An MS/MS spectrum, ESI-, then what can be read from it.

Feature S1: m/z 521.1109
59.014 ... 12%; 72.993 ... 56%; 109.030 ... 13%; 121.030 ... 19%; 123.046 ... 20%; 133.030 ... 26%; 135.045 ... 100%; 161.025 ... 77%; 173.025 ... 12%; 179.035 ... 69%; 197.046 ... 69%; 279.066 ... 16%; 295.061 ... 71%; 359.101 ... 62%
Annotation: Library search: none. Formula: undetermined. By mass alone: 123.046 C7H7O2-, 109.030 C6H5O2-, 72.993 C2HO3-, 59.014 C2H3O2-. Collision energy 27.5.
